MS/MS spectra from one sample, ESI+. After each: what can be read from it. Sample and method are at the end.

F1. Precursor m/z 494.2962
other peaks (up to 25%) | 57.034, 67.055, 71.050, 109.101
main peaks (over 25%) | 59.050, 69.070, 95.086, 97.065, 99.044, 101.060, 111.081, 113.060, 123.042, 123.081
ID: C23H44NO10+; most likely C23H40O10 as [M+NH4]+. No structure assigned. RT 4.7 min.
Peak assignments: 57.034: C3H5O+; 59.050: C3H7O+; 67.055: C5H7+; 69.070: C5H9+; 71.050: C4H7O+; 95.086: C7H11+; 97.065: C6H9O+; 99.044: C5H7O2+; 101.060: C5H9O2+; 109.101: C8H13+; 111.081: C7H11O+; 113.060: C6H9O2+

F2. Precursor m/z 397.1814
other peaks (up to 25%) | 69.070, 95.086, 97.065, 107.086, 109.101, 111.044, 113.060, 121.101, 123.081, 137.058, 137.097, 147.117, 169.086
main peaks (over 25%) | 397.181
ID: C22H30NaO3S+; most likely C22H30O3S as [M+Na]+. No structure assigned. This ion alone may not settle the call. RT 4.9 min.
Peak assignments: 69.070: C5H9+; 95.086: C7H11+; 97.065: C6H9O+; 107.086: C8H11+; 109.101: C8H13+; 111.044: C6H7O2+; 113.060: C6H9O2+; 137.058: C6H10NaO2+; 147.117: C11H15+; 169.086: C9H13O3+; 397.181: C22H30NaO3S+ precursor

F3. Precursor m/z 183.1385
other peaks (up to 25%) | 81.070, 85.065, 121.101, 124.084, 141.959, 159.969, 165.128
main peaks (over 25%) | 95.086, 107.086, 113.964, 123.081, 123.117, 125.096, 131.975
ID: C11H19O2+; most likely C11H18O2 as [M+H]+. No structure assigned. RT 4.3 min.
Peak assignments: 81.070: C6H9+ (C5H10O2 lost); 85.065: C5H9O+ (C6H10O lost); 95.086: C7H11+ (C4H8O2 lost); 107.086: C8H11+ (C3H8O2 lost); 123.117: C9H15+ (C2H4O2 lost); 125.096: C8H13O+ (C3H6O lost); 165.128: C11H17O+ (H2O lost)

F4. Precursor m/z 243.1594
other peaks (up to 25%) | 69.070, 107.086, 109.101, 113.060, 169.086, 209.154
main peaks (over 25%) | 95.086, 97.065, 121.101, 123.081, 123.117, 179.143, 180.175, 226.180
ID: C13H23O4+; most likely C13H22O4 as [M+H]+. No structure assigned. RT 3.8 min.
Peak assignments: 69.070: C5H9+ (C8H14O4 lost); 95.086: C7H11+ (C6H12O4 lost); 97.065: C6H9O+ (C7H14O3 lost); 107.086: C8H11+ (C5H12O4 lost); 109.101: C8H13+ (C5H10O4 lost); 113.060: C6H9O2+ (C7H14O2 lost); 123.117: C9H15+ (C4H8O4 lost); 169.086: C9H13O3+ (C4H10O lost); 179.143: C12H19O+ (CH2O2 + H2O lost)

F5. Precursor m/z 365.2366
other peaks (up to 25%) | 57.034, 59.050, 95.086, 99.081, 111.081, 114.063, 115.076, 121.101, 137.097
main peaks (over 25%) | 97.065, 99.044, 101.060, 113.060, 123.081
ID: Best ion formula, uncertain: C17H34NO7+. What was isolated is the M+1 isotope of that ion. RT 3.6 min.

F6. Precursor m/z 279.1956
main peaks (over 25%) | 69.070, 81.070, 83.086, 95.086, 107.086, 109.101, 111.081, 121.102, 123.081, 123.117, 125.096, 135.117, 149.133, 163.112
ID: Ion formula C17H27O3+; adduct and structure open. A better scan would help confirm this. RT 4.6 min.
Peak assignments: 69.070: C5H9+; 81.070: C6H9+ (C11H18O3 lost); 83.086: C6H11+ (C11H16O3 lost); 95.086: C7H11+ (C10H16O3 lost); 107.086: C8H11+ (C9H16O3 lost); 109.101: C8H13+ (C9H14O3 lost); 111.081: C7H11O+ (C10H16O2 lost); 123.117: C9H15+ (C8H12O3 lost); 125.096: C8H13O+ (C9H14O2 lost); 135.117: C10H15+ (C7H12O3 lost); 149.133: C11H17+ (C6H10O3 lost); 163.112: C11H15O+ (C6H12O2 lost)

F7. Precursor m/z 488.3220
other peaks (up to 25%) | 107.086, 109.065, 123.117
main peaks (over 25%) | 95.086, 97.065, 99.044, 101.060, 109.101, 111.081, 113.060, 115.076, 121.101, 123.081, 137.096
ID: C25H46NO8+; most likely C25H42O8 as [M+NH4]+. No structure assigned. RT 4.6 min.
Peak assignments: 95.086: C7H11+; 97.065: C6H9O+; 99.044: C5H7O2+; 101.060: C5H9O2+; 107.086: C8H11+; 109.065: C7H9O+; 109.101: C8H13+; 111.081: C7H11O+; 113.060: C6H9O2+; 115.076: C6H11O2+; 123.117: C9H15+

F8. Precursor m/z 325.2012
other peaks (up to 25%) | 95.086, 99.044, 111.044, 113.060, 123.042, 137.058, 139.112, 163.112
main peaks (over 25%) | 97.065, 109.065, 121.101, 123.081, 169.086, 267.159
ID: Low-mass fragments fit 163.112 C11H15O+, 139.112 C9H15O+, 113.060 C6H9O2+, 111.044 C6H7O2+, 109.065 C7H9O+, 99.044 C5H7O2+, 97.065 C6H9O+, 95.086 C7H11+. RT 3.6 min.

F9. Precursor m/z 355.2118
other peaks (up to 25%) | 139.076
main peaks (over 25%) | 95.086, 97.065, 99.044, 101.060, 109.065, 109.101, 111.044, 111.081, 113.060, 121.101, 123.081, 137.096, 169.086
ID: Best ion formula, uncertain: C19H31O6+. This spectrum alone may not be enough to confirm it. RT 3.5 min.
Peak assignments: 95.086: C7H11+; 97.065: C6H9O+; 99.044: C5H7O2+; 101.060: C5H9O2+; 109.065: C7H9O+; 109.101: C8H13+; 111.044: C6H7O2+; 111.081: C7H11O+; 113.060: C6H9O2+; 139.076: C8H11O2+; 169.086: C9H13O3+ (C10H18O3 lost)

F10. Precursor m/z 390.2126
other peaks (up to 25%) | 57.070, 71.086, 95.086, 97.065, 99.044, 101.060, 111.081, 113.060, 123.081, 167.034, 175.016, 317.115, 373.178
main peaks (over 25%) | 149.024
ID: Low-mass fragments fit 113.060 C6H9O2+, 111.081 C7H11O+, 101.060 C5H9O2+, 99.044 C5H7O2+, 97.065 C6H9O+, 95.086 C7H11+, 71.086 C5H11+, 57.070 C4H9+. RT 4.7 min.

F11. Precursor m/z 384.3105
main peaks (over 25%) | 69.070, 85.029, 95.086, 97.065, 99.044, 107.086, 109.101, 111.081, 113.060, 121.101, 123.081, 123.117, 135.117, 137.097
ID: Best ion formula, uncertain: C22H42NO4+. RT 5.1 min.
Peak assignments: 69.070: C5H9+; 85.029: C4H5O2+; 95.086: C7H11+; 97.065: C6H9O+; 99.044: C5H7O2+; 107.086: C8H11+; 109.101: C8H13+; 111.081: C7H11O+; 113.060: C6H9O2+; 123.117: C9H15+; 135.117: C10H15+

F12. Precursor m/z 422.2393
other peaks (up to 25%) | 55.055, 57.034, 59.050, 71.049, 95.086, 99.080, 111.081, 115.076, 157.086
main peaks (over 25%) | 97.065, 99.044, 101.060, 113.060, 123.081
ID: C19H36NO9+; most likely C19H32O9 as [M+NH4]+. No structure assigned. RT 4.0 min.
Peak assignments: 55.055: C4H7+; 57.034: C3H5O+; 59.050: C3H7O+; 71.049: C4H7O+; 95.086: C7H11+; 97.065: C6H9O+; 99.044: C5H7O2+; 99.080: C6H11O+; 101.060: C5H9O2+; 111.081: C7H11O+; 113.060: C6H9O2+; 115.076: C6H11O2+; 157.086: C8H13O3+

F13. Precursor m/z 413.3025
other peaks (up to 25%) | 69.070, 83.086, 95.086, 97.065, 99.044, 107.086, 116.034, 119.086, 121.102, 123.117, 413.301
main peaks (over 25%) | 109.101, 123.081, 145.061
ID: Ranked ion formulas (unconfirmed): C22H41N2O5+ (97% of fragment height). If right, neutral C22H40N2O5, [M+H]+. If C22H41N2O5+: fragment formulas: 145.061 C5H9N2O3+, 123.117 C9H15+, 119.086 C9H11+, 116.034 C4H6NO3+, 109.101 C8H13+, 107.086 C8H11+, 99.044 C5H7O2+, 97.065 C6H9O+, 95.086 C7H11+, 83.086 C6H11+, 69.070 C5H9+. RT 5.4 min.

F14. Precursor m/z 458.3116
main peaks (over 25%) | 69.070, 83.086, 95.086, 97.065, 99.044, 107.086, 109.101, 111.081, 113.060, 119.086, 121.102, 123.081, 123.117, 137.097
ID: Best ion formula, uncertain: C24H44NO7+. RT 5.1 min.
Peak assignments: 69.070: C5H9+; 83.086: C6H11+; 95.086: C7H11+; 97.065: C6H9O+; 99.044: C5H7O2+; 107.086: C8H11+; 109.101: C8H13+; 111.081: C7H11O+; 113.060: C6H9O2+; 119.086: C9H11+; 123.117: C9H15+

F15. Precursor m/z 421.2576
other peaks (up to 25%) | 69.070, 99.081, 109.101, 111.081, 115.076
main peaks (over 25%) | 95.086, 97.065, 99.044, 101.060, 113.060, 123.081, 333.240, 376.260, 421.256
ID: Low-mass fragments fit 115.076 C6H11O2+, 113.060 C6H9O2+, 111.081 C7H11O+, 109.101 C8H13+, 101.060 C5H9O2+, 99.081 C6H11O+, 99.044 C5H7O2+, 97.065 C6H9O+, 95.086 C7H11+, 69.070 C5H9+. Ranked ion formulas (unconfirmed): C22H38NaO6+ (100% of fragment height). RT 4.7 min.

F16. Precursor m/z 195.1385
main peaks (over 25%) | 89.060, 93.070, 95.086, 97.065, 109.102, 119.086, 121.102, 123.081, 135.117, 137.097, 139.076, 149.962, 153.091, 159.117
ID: C12H19O2+; most likely C12H18O2 as [M+H]+. No structure assigned. RT 5.1 min.
Peak assignments: 93.070: C7H9+ (C5H10O2 lost); 95.086: C7H11+ (C5H8O2 lost); 97.065: C6H9O+ (C6H10O lost); 109.102: C8H13+ (C4H6O2 lost); 119.086: C9H11+ (C3H8O2 lost); 135.117: C10H15+ (C2H4O2 lost); 139.076: C8H11O2+ (C4H8 lost); 153.091: C9H13O2+ (C3H6 lost); 159.117: C12H15+ (2 H2O lost)

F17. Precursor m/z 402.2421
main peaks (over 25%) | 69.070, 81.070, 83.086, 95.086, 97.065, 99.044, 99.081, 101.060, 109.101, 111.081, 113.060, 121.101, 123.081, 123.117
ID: Low-mass fragments fit 123.117 C9H15+, 113.060 C6H9O2+, 111.081 C7H11O+, 109.101 C8H13+, 101.060 C5H9O2+, 99.081 C6H11O+, 99.044 C5H7O2+, 97.065 C6H9O+, 95.086 C7H11+, 83.086 C6H11+, 81.070 C6H9+, 69.070 C5H9+. Ranked ion formulas (unconfirmed): C27H32NO2+ (100% of fragment height). RT 5.2 min.

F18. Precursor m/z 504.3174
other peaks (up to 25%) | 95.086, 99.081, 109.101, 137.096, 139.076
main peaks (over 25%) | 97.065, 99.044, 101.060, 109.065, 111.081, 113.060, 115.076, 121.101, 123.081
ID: C25H46NO9+; most likely C25H42O9 as [M+NH4]+. No structure assigned. RT 4.4 min.
Peak assignments: 95.086: C7H11+; 97.065: C6H9O+; 99.044: C5H7O2+; 99.081: C6H11O+; 101.060: C5H9O2+; 109.065: C7H9O+; 109.101: C8H13+; 111.081: C7H11O+; 113.060: C6H9O2+; 115.076: C6H11O2+; 139.076: C8H11O2+

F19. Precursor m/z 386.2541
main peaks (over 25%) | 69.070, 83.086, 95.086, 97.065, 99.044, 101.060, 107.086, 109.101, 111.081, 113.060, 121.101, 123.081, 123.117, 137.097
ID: Best ion formula, uncertain: C20H36NO6+. RT 5.0 min.
Peak assignments: 69.070: C5H9+; 83.086: C6H11+; 95.086: C7H11+; 97.065: C6H9O+; 99.044: C5H7O2+; 101.060: C5H9O2+; 107.086: C8H11+; 109.101: C8H13+; 111.081: C7H11O+; 113.060: C6H9O2+; 123.117: C9H15+

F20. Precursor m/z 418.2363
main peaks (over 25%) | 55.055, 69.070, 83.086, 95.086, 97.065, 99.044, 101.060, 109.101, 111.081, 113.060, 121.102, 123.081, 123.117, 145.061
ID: Ranked ion formulas (unconfirmed): C20H37NO6P+ (95% of fragment height). If right, neutral C20H36NO6P, [M+H]+. If C20H37NO6P+: peaks explained: 123.117 C9H15+, 113.060 C6H9O2+, 111.081 C7H11O+, 109.101 C8H13+, 101.060 C5H9O2+, 99.044 C5H7O2+, 97.065 C6H9O+, 95.086 C7H11+, 83.086 C6H11+, 69.070 C5H9+, 55.055 C4H7+. RT 5.2 min.

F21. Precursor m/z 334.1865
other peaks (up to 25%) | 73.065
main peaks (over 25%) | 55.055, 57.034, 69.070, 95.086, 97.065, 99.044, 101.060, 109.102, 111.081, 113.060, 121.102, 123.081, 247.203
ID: C15H28NO7+; most likely C15H24O7 as [M+NH4]+. No structure assigned. RT 4.9 min.
Peak assignments: 55.055: C4H7+; 57.034: C3H5O+; 69.070: C5H9+; 73.065: C4H9O+; 95.086: C7H11+; 97.065: C6H9O+; 99.044: C5H7O2+; 101.060: C5H9O2+; 109.102: C8H13+; 111.081: C7H11O+; 113.060: C6H9O2+

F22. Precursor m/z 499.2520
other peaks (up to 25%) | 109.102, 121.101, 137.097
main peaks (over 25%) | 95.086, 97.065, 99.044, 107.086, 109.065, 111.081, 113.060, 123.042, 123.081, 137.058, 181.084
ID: Best ion formula, uncertain: C23H40NaO10+. RT 4.7 min.
Peak assignments: 95.086: C7H11+; 97.065: C6H9O+; 99.044: C5H7O2+; 107.086: C8H11+; 109.065: C7H9O+; 109.102: C8H13+; 111.081: C7H11O+; 113.060: C6H9O2+; 123.042: C5H8NaO2+; 137.058: C6H10NaO2+; 181.084: C8H14NaO3+

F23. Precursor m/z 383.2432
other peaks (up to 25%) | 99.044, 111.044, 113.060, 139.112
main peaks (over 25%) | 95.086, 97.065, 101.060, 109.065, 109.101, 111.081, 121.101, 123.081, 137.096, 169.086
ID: C21H35O6+; most likely C21H34O6 as [M+H]+. No structure assigned. RT 4.5 min.
Peak assignments: 95.086: C7H11+; 97.065: C6H9O+; 99.044: C5H7O2+; 101.060: C5H9O2+; 109.065: C7H9O+; 109.101: C8H13+; 111.044: C6H7O2+; 111.081: C7H11O+; 113.060: C6H9O2+; 139.112: C9H15O+; 169.086: C9H13O3+

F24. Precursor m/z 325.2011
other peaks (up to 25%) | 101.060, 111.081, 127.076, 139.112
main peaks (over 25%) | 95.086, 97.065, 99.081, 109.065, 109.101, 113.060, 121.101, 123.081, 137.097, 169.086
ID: Best ion formula, uncertain: C18H29O5+. RT 4.4 min.
Peak assignments: 95.086: C7H11+; 97.065: C6H9O+; 99.081: C6H11O+; 101.060: C5H9O2+; 109.065: C7H9O+; 109.101: C8H13+; 111.081: C7H11O+; 113.060: C6H9O2+; 127.076: C7H11O2+ (C11H18O3 lost); 139.112: C9H15O+ (C9H14O4 lost); 169.086: C9H13O3+ (C9H16O2 lost)

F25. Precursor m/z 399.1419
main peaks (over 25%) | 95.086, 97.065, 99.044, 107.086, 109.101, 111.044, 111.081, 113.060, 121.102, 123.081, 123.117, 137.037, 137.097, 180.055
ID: Low-mass fragments fit 123.117 C9H15+, 113.060 C6H9O2+, 111.081 C7H11O+, 111.044 C6H7O2+, 109.101 C8H13+, 107.086 C8H11+, 99.044 C5H7O2+, 97.065 C6H9O+, 95.086 C7H11+. Ranked ion formulas (unconfirmed): C15H28O10P+ (100% of fragment height); C20H24NaO7+ (100% of fragment height). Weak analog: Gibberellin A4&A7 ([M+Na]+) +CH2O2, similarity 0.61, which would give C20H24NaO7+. RT 4.9 min.

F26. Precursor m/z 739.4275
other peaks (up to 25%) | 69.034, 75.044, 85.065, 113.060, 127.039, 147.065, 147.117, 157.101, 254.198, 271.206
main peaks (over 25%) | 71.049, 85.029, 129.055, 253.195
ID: Tentatively CC1OC(OC2C(OC3CCC4(C)C(=CCC5C4CCC4(C)C5CC5OC6(CCC(CO)CO6)C(C)C54)C3)OC(CO)C(O)C2O)C(O)C(O)C1O or a related isomer (C39H62O13, [M+H]+). Likely class: Steroids and steroid derivatives. RT 4.1 min.
Peak assignments: 69.034: C4H5O+; 71.049: C4H7O+; 75.044: C3H7O2+; 85.029: C4H5O2+; 85.065: C5H9O+; 113.060: C6H9O2+; 127.039: C6H7O3+; 129.055: C6H9O3+; 147.065: C6H11O4+; 147.117: C11H15+; 157.101: C12H13+; 253.195: C19H25+; 271.206: C19H27O+

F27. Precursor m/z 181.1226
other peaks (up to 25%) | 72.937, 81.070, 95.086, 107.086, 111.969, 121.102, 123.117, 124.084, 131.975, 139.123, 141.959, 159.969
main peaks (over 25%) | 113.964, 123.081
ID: Best ion formula, uncertain: C11H17O2+. This spectrum alone may not be enough to confirm it. RT 4.4 min.
Peak assignments: 95.086: C7H11+ (C4H6O2 lost); 107.086: C8H11+ (C3H6O2 lost); 123.117: C9H15+ (C2H2O2 lost)

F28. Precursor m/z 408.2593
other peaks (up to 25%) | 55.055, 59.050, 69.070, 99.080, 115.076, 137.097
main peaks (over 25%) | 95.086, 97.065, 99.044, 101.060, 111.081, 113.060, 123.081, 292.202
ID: C19H38NO8+; most likely C19H34O8 as [M+NH4]+. No structure assigned. RT 4.0 min.
Peak assignments: 55.055: C4H7+; 59.050: C3H7O+; 69.070: C5H9+; 95.086: C7H11+; 97.065: C6H9O+; 99.044: C5H7O2+; 99.080: C6H11O+; 101.060: C5H9O2+; 111.081: C7H11O+; 113.060: C6H9O2+; 115.076: C6H11O2+

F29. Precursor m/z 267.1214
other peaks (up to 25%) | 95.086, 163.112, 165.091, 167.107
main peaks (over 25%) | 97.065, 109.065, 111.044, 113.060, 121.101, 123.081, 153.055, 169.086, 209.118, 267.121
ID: Best ion formula, uncertain: C12H20NaO5+. This ion alone may not settle the call. RT 3.2 min.
Peak assignments: 95.086: C7H11+ (C5H9NaO5 lost); 97.065: C6H9O+ (C6H11NaO4 lost); 109.065: C7H9O+ (C5H11NaO4 lost); 111.044: C6H7O2+ (C6H13NaO3 lost); 113.060: C6H9O2+ (C6H11NaO3 lost); 153.055: C8H9O3+ (C4H11NaO2 lost); 163.112: C11H15O+ (CH5NaO4 lost); 165.091: C10H13O2+ (C2H7NaO3 lost); 167.107: C10H15O2+ (C2H5NaO3 lost); 169.086: C9H13O3+ (C3H7NaO2 lost); 209.118: C12H17O3+ (H3NaO2 lost); 267.121: C12H20NaO5+ precursor

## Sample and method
Source: Mus musculus
Instrument: Q Exactive
Treatment: mono-colonized with Bacteroides uniformis
Material: feces
Dataset: Mono-Colonized GF Reporter Mice
Repository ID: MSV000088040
